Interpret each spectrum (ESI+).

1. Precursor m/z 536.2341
69.0341(26)
85.0290(327) "C4H5O2+"
91.0397(26)
97.0289(95) "C5H5O2+"
127.0391(123) "C6H7O3+"
144.0656(32)
145.0495(265) "C6H9O4+"
163.0602(61) "C6H11O5+"
163.0753(163) "C10H11O2+"
195.1016(999) "C11H15O3+"
What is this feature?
Tentatively C=CCc1cc(OC)c(OC2OC(COC3OC(CO)C(O)C(O)C3O)C(O)C(O)C2O)c(OC)c1 or a related isomer (C23H34O13, [M+NH4]+). It comes off at 281 s.
Chance of each structure for C23H34O13 [M+NH4]+: C=CCc1cc(OC)c(OC2OC(COC3OC(CO)C(O)C(O)C3O)C(O)C(O)C2O)c(OC)c1: 23%; something else: 77%

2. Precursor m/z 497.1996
57.0172(26)
82.8680(37)
87.9632(29)
249.0761(39) "C13H13O5+"
289.0526(392) "C9H14NaO9+"
313.0329(31)
371.6511(39)
393.1836(38)
453.2112(160) "C21H34NaO9+ loss of CO2"
497.1989(999) "precursor"
Best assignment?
Best ion formula, uncertain: C22H34NaO11+. It comes off at 281 s.

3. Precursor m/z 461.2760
84.0814(137) "C5H10N+"
162.0914(102) "C10H12NO+"
191.1178(999) "C11H15N2O+"
285.1593(313) "C17H21N2O2+ loss of C7H16N2O3"
302.1864(316) "C17H24N3O2+ loss of C7H13NO3"
304.2017(429) "C17H26N3O2+ loss of C7H11NO3"
332.1964(152) "C18H26N3O3+ loss of C6H11NO2"
398.2433(202) "C23H32N3O3+ loss of CH5NO2"
443.2650(630) "C24H35N4O4+ loss of H2O"
461.2749(155) "precursor"
Annotation?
Tentatively CCC(C)C1NC(=O)C(N)Cc2cc(ccc2OC)C=CNC(=O)C(C(C)(O)CC)NC1=O or a related isomer (C24H36N4O5, [M+H]+). Class: Polypeptides. It comes off at 282 s.
Chance of each structure for C24H36N4O5 [M+H]+: CCC(C)C1NC(=O)C(N)Cc2cc(ccc2OC)C=CNC(=O)C(C(C)(O)CC)NC1=O: 41%; something else: 59%

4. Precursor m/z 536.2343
85.0289(380) "C4H5O2+"
91.0395(30)
97.0288(70) "C5H5O2+"
109.0290(19)
127.0389(125) "C6H7O3+"
144.0660(34)
145.0495(249) "C6H9O4+"
163.0606(73) "C6H11O5+"
163.0755(223) "C10H11O2+"
195.1016(999) "C11H15O3+"
Identity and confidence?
Tentatively C=CCc1cc(OC)c(OC2OC(COC3OC(CO)C(O)C(O)C3O)C(O)C(O)C2O)c(OC)c1 or a related isomer (C23H34O13, [M+NH4]+). It comes off at 282 s.
Chance of each structure for C23H34O13 [M+NH4]+: C=CCc1cc(OC)c(OC2OC(COC3OC(CO)C(O)C(O)C3O)C(O)C(O)C2O)c(OC)c1: 23%; something else: 77%

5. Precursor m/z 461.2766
84.0813(151) "C5H10N+"
162.0911(112) "C10H12NO+"
191.1178(999) "C11H15N2O+"
285.1596(288) "C17H21N2O2+ loss of C7H16N2O3"
302.1862(299) "C17H24N3O2+ loss of C7H13NO3"
304.2017(443) "C17H26N3O2+ loss of C7H11NO3"
332.1971(166) "C18H26N3O3+ loss of C6H11NO2"
398.2444(203) "C23H32N3O3+ loss of CH5NO2"
443.2652(632) "C24H35N4O4+ loss of H2O"
461.2754(145) "precursor"
Identity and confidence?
Tentatively CCC(C)C1NC(=O)C(N)Cc2cc(ccc2OC)C=CNC(=O)C(C(C)(O)CC)NC1=O or a related isomer (C24H36N4O5, [M+H]+). Class: Polypeptides. It comes off at 282 s.
Chance of each structure for C24H36N4O5 [M+H]+: CCC(C)C1NC(=O)C(N)Cc2cc(ccc2OC)C=CNC(=O)C(C(C)(O)CC)NC1=O: 41%; something else: 59%

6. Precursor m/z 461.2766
84.0813(128) "C5H10N+"
162.0912(109) "C10H12NO+"
191.1179(999) "C11H15N2O+"
285.1596(293) "C17H21N2O2+ loss of C7H16N2O3"
302.1860(330) "C17H24N3O2+ loss of C7H13NO3"
304.2017(378) "C17H26N3O2+ loss of C7H11NO3"
332.1965(175) "C18H26N3O3+ loss of C6H11NO2"
398.2439(213) "C23H32N3O3+ loss of CH5NO2"
443.2653(692) "C24H35N4O4+ loss of H2O"
461.2748(121) "precursor"
What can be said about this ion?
Tentatively CCC(C)C1NC(=O)C(N)Cc2cc(ccc2OC)C=CNC(=O)C(C(C)(O)CC)NC1=O or a related isomer (C24H36N4O5, [M+H]+). Class: Polypeptides. It comes off at 283 s.
Chance of each structure for C24H36N4O5 [M+H]+: CCC(C)C1NC(=O)C(N)Cc2cc(ccc2OC)C=CNC(=O)C(C(C)(O)CC)NC1=O: 41%; something else: 59%

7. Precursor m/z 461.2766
84.0814(125) "C5H10N+"
162.0913(97) "C10H12NO+"
191.1178(999) "C11H15N2O+"
285.1596(262) "C17H21N2O2+ loss of C7H16N2O3"
302.1866(312) "C17H24N3O2+ loss of C7H13NO3"
304.2020(372) "C17H26N3O2+ loss of C7H11NO3"
332.1962(178) "C18H26N3O3+ loss of C6H11NO2"
398.2435(204) "C23H32N3O3+ loss of CH5NO2"
443.2654(617) "C24H35N4O4+ loss of H2O"
461.2748(163) "precursor"
What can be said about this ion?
Tentatively CCC(C)C1NC(=O)C(N)Cc2cc(ccc2OC)C=CNC(=O)C(C(C)(O)CC)NC1=O or a related isomer (C24H36N4O5, [M+H]+). Class: Polypeptides. It comes off at 284 s.
Chance of each structure for C24H36N4O5 [M+H]+: CCC(C)C1NC(=O)C(N)Cc2cc(ccc2OC)C=CNC(=O)C(C(C)(O)CC)NC1=O: 41%; something else: 59%

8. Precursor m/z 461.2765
191.1178(999) "C11H15N2O+"
285.0751(240)
285.1597(272) "C17H21N2O2+ loss of C7H16N2O3"
302.1866(317) "C17H24N3O2+ loss of C7H13NO3"
304.2023(327) "C17H26N3O2+ loss of C7H11NO3"
332.1969(196) "C18H26N3O3+ loss of C6H11NO2"
398.2445(172) "C23H32N3O3+ loss of CH5NO2"
415.2714(111) "C23H35N4O3+ loss of CH2O2"
443.2646(565) "C24H35N4O4+ loss of H2O"
461.2762(141) "precursor"
Which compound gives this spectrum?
Tentatively CCC(C)C1NC(=O)C(N)Cc2cc(ccc2OC)C=CNC(=O)C(C(C)(O)CC)NC1=O or a related isomer (C24H36N4O5, [M+H]+). Class: Polypeptides. It comes off at 285 s.
Chance of each structure for C24H36N4O5 [M+H]+: CCC(C)C1NC(=O)C(N)Cc2cc(ccc2OC)C=CNC(=O)C(C(C)(O)CC)NC1=O: 41%; something else: 59%

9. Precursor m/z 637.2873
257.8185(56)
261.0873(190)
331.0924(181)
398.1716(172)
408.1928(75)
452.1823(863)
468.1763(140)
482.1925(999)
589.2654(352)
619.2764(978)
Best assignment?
Precursor loses H2O to 619.2764. Ranked ion formulas (unconfirmed): C34H42FN4O5S+, score 0.78; C33H41N4O9+, score 0.21. The first would be C34H41FN4O5S as [M+H]+. Assuming C34H42FN4O5S+: main product ions: 619.2764 C34H40FN4O4S+, 589.2654 C33H38FN4O3S+, 482.1925 C26H29FN3O3S+, 468.1763 C25H27FN3O3S+. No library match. It comes off at 287 s.

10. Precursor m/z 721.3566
120.0811(76) "C8H10N+"
197.1288(94) "C10H17N2O2+"
217.1336(211) "C13H17N2O+"
245.1282(180) "C14H17N2O2+"
332.1608(110) "C17H22N3O4+"
459.2247(280) "C23H31N4O6+"
556.2767(717) "C28H38N5O7+ loss of C9H11NO2"
574.2806(114)
703.3436(865) "C37H47N6O8+ loss of H2O"
721.3552(999) "precursor"
Identity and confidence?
Best ion formula, uncertain: C37H49N6O9+. It comes off at 290 s.

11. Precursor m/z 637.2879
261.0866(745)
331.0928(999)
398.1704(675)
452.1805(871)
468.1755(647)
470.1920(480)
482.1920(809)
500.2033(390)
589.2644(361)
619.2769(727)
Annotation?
Precursor loses H2O to 619.2769. Ranked ion formulas (unconfirmed): C33H41N4O9+, score 0.09. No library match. It comes off at 294 s.

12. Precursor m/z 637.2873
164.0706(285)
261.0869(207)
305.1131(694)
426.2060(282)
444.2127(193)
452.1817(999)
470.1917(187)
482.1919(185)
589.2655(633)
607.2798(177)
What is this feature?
Precursor loses CH2O to 607.2798. Ranked ion formulas (unconfirmed): C33H41N4O9+, score 0.15. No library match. It comes off at 296 s.

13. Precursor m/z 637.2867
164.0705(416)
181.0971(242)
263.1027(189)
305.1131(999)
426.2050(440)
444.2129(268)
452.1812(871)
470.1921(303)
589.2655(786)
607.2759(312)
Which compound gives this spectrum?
Precursor loses CH2O to 607.2759. Ranked ion formulas (unconfirmed): C33H41N4O9+, score 0.16. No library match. It comes off at 297 s.

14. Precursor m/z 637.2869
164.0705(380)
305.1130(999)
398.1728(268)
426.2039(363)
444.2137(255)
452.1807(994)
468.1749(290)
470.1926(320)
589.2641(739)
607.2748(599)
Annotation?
Precursor loses CH2O to 607.2748. Ranked ion formulas (unconfirmed): C33H41N4O9+, score 0.14. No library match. It comes off at 300 s.

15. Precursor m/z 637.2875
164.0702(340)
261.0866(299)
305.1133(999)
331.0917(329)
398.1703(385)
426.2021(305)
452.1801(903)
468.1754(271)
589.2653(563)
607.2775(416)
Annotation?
Precursor loses CH2O to 607.2775. Ranked ion formulas (unconfirmed): C33H41N4O9+, score 0.12. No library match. It comes off at 301 s.

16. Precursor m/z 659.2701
197.8782(51)
316.8327(45)
363.1157(50) "C12H19N4O9+"
420.1558(64) "C23H22N3O5+"
448.1479(999)
491.1675(347) "C26H25N3O7+•"
492.1734(688)
503.6512(49)
629.2592(229) "C34H37N4O8+ loss of CH2O"
659.2682(404) "precursor"
Best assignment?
Ion C35H39N4O9+, likely [M+H]+ of C35H38N4O9; structure open. Class: Tetrapyrroles and derivatives. This scan alone may not settle the call. It comes off at 301 s.
Chance of each structure for C35H38N4O9 [M+H]+: COC(=O)C1C(=O)c2c([nH]c(Cc3[nH]c(C=O)c(C)c3CCO)c2C)C1c1[nH]c(C=C2NC(=O)C(C3CO3)=C2C)c(C)c1CCC(=O)O (in silico): 13%; something else: 87%

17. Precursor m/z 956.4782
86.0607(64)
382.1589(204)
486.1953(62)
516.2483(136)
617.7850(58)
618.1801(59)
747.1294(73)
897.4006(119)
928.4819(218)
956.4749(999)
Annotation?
Precursor loses CO to 928.4819. Low-mass fragments fit 86.0607 C4H8NO+. No formula scored well. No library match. It comes off at 303 s.

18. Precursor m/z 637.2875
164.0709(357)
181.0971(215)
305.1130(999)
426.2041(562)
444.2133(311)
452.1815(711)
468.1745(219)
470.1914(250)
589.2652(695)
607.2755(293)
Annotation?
Precursor loses CH2O to 607.2755. Ranked ion formulas (unconfirmed): C33H41N4O9+, score 0.15. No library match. It comes off at 303 s.

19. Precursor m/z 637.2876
164.0705(359) "C9H10NO2+"
181.0972(201) "C9H13N2O2+"
305.1130(999) "C15H17N2O5+"
426.2046(494)
444.2130(344) "C23H30N3O6+ loss of C10H11NO3"
452.1814(719) "C24H26N3O6+ loss of C9H15NO3"
468.1721(186)
470.1919(229) "C24H28N3O7+ loss of C9H13NO2"
589.2656(668) "C32H37N4O7+ loss of CH4O2"
607.2769(261) "C32H39N4O8+ loss of CH2O"
Annotation?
Best ion formula, uncertain: C33H41N4O9+. This scan alone may not settle the call. It comes off at 304 s.

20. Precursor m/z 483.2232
85.0290(166) "C4H5O2+"
109.0286(134) "C6H5O2+"
127.0393(300) "C6H7O3+"
145.0495(231) "C6H9O4+"
149.0960(107) "C10H13O+"
159.0288(108) "C6H7O5+"
161.0963(112) "C11H13O+"
217.1586(999) "C15H21O+"
231.0502(134) "C9H11O7+"
483.2172(212)
Which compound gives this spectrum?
Ion C24H35O10+, likely [M+H]+ of C24H34O10; structure open. Class: Prenol lipids. It comes off at 305 s.

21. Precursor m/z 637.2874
164.0705(396) "C9H10NO2+"
181.0972(221) "C9H13N2O2+"
305.1130(999) "C15H17N2O5+"
426.2044(495)
444.2129(333) "C23H30N3O6+ loss of C10H11NO3"
452.1814(658) "C24H26N3O6+ loss of C9H15NO3"
468.1741(201)
470.1921(277) "C24H28N3O7+ loss of C9H13NO2"
589.2653(616) "C32H37N4O7+ loss of CH4O2"
607.2761(296) "C32H39N4O8+ loss of CH2O"
Which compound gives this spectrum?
Best ion formula, uncertain: C33H41N4O9+. This scan alone may not settle the call. It comes off at 305 s.

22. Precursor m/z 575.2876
127.8662(15)
177.0546(94) "C10H9O3+"
253.9834(16)
271.1081(25)
382.2137(23)
408.1916(946) "C23H26N3O4+ loss of C9H13NO2"
438.2022(999) "C24H28N3O5+ loss of C8H11NO"
507.8418(15)
545.2755(234) "C31H37N4O5+ loss of CH2O"
575.2864(680) "precursor"
What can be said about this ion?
Best ion formula, uncertain: C32H39N4O6+. It comes off at 305 s.

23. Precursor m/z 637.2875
164.0705(432) "C9H10NO2+"
181.0972(259) "C9H13N2O2+"
263.1024(169) "C13H15N2O4+"
305.1131(999) "C15H17N2O5+"
426.2058(425) "C28H28NO3+"
444.2127(261) "C23H30N3O6+ loss of C10H11NO3"
452.1812(465) "C24H26N3O6+ loss of C9H15NO3"
470.1921(336) "C24H28N3O7+ loss of C9H13NO2"
589.2653(575) "C32H37N4O7+ loss of CH4O2"
607.2763(306) "C32H39N4O8+ loss of CH2O"
What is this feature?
Best ion formula, uncertain: C33H41N4O9+. This scan alone may not settle the call. It comes off at 306 s.

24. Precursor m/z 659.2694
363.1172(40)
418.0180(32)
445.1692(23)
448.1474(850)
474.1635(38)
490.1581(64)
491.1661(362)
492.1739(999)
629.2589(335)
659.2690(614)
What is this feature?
Best ion formula, uncertain: C35H39N4O9+. This scan alone may not settle the call. It comes off at 306 s.

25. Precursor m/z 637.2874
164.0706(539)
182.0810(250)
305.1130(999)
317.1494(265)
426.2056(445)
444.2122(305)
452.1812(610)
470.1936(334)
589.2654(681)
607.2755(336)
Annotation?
Precursor loses CH2O to 607.2755. Ranked ion formulas (unconfirmed): C33H41N4O9+, score 0.14. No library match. It comes off at 307 s.

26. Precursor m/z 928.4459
100.1125(999) "C6H14N+"
120.0613(53)
139.9989(41)
144.1019(488) "C7H14NO2+"
185.0918(67)
366.1664(124) "C20H25NNaO4+"
464.3477(52)
522.5813(46)
686.2872(85)
Identity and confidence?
Best ion formula, uncertain: C43H71NNaO19+. Another ion of the same compound would help confirm this. It comes off at 307 s.

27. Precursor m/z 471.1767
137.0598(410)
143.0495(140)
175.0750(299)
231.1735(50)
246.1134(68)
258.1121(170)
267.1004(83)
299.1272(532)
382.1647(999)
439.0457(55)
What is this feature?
Ranked ion formulas (unconfirmed): C24H27N2O8+, score 0.50. Assuming C24H27N2O8+: assigned ions: 382.1647 C22H24NO5+, 299.1272 C18H19O4+, 258.1121 C15H16NO3+, 246.1134 C14H16NO3+, 231.1735 C16H23O+, 175.0750 C11H11O2+, 143.0495 C10H7O+, 137.0598 C8H9O2+. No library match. It comes off at 308 s.

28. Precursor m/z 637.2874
261.0869(350) "C13H13N2O4+"
305.1127(583) "C15H17N2O5+"
331.0920(302) "C16H15N2O6+"
398.1700(473) "C21H24N3O5+"
426.2037(290) "C23H28N3O5+"
452.1817(498) "C24H26N3O6+ loss of C9H15NO3"
468.1753(305) "C24H26N3O7+ loss of C9H15NO2"
482.1924(999) "C25H28N3O7+ loss of C8H13NO2"
589.2654(453) "C32H37N4O7+ loss of CH4O2"
619.2760(878) "C33H39N4O8+ loss of H2O"
Identity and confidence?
Best ion formula, uncertain: C33H41N4O9+. This scan alone may not settle the call. It comes off at 308 s.

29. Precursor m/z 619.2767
261.0870(32)
285.1239(26)
406.1746(49)
408.1918(155) "C23H26N3O4+"
434.1716(22)
436.1850(27)
452.1815(999) "C24H26N3O6+ loss of C9H13NO2"
482.1922(915) "C25H28N3O7+ loss of C8H11NO"
589.2647(195) "C32H37N4O7+ loss of CH2O"
619.2761(825) "precursor"
What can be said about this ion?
Ion C33H39N4O8+, likely [M+H]+ of C33H38N4O8; structure open. It comes off at 308 s.

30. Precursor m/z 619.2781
261.0863(80) "C13H13N2O4+"
301.1185(35)
398.1705(43) "C21H24N3O5+"
406.1763(59) "C23H24N3O4+"
408.1921(120) "C23H26N3O4+"
434.1706(62) "C24H24N3O5+ loss of C9H15NO3"
452.1812(999) "C24H26N3O6+ loss of C9H13NO2"
482.1917(834) "C25H28N3O7+ loss of C8H11NO"
589.2653(243) "C32H37N4O7+ loss of CH2O"
619.2752(688) "precursor"
Identity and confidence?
Ion C33H39N4O8+, likely [M+H]+ of C33H38N4O8; structure open. It comes off at 309 s.

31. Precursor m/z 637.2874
164.0703(322) "C9H10NO2+"
305.1132(999) "C15H17N2O5+"
426.2043(520)
444.2128(298) "C23H30N3O6+ loss of C10H11NO3"
452.1814(777) "C24H26N3O6+ loss of C9H15NO3"
468.1754(274) "C24H26N3O7+ loss of C9H15NO2"
482.1924(413) "C25H28N3O7+ loss of C8H13NO2"
589.2664(656) "C32H37N4O7+ loss of CH4O2"
607.2786(280) "C32H39N4O8+ loss of CH2O"
619.2751(294) "C33H39N4O8+ loss of H2O"
Annotation?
Best ion formula, uncertain: C33H41N4O9+. This scan alone may not settle the call. It comes off at 309 s.

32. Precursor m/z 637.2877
164.0703(312) "C9H10NO2+"
305.1132(999) "C15H17N2O5+"
426.2048(508)
444.2103(291)
452.1820(846) "C24H26N3O6+ loss of C9H15NO3"
468.1754(207) "C24H26N3O7+ loss of C9H15NO2"
470.1934(228) "C24H28N3O7+ loss of C9H13NO2"
589.2645(562) "C32H37N4O7+ loss of CH4O2"
607.2769(254) "C32H39N4O8+ loss of CH2O"
619.2756(193) "C33H39N4O8+ loss of H2O"
Which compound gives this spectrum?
Ion C33H41N4O9+, likely [M+H]+ of C33H40N4O9; structure open. This scan alone may not settle the call. It comes off at 310 s.

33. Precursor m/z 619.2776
236.1097(63)
261.0873(212) "C13H13N2O4+"
301.1172(75) "C16H17N2O4+"
313.0820(76) "C16H13N2O5+"
408.1924(72) "C23H26N3O4+"
434.1698(120) "C24H24N3O5+ loss of C9H15NO3"
452.1819(999) "C24H26N3O6+ loss of C9H13NO2"
482.1918(619) "C25H28N3O7+ loss of C8H11NO"
589.2640(110) "C32H37N4O7+ loss of CH2O"
619.2734(331) "precursor"
Identity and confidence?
Ion C33H39N4O8+, likely [M+H]+ of C33H38N4O8; structure open. It comes off at 310 s.

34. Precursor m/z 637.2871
122.0965(139) "C8H12N+"
164.0706(298) "C9H10NO2+"
181.0973(175) "C9H13N2O2+"
261.0855(140) "C10H15NO7+•"
305.1133(999) "C15H17N2O5+"
426.2057(350) "C28H28NO3+"
444.2139(292) "C23H30N3O6+ loss of C10H11NO3"
452.1812(644) "C24H26N3O6+ loss of C9H15NO3"
470.1907(219) "C24H28N3O7+ loss of C9H13NO2"
589.2665(585) "C32H37N4O7+ loss of CH4O2"
Which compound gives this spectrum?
Ion C33H41N4O9+, likely [M+H]+ of C33H40N4O9; structure open. Class: Tetrapyrroles and derivatives. This scan alone may not settle the call. It comes off at 311 s.

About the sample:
Sample origin: Selaginella kraussiana
Instrument: Orbitrap Fusion
Study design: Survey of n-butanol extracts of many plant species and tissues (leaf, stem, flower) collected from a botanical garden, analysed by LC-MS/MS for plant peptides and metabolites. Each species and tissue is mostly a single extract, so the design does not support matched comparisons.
Setting: botanical garden, adult live plants
Material: leaf
Dataset: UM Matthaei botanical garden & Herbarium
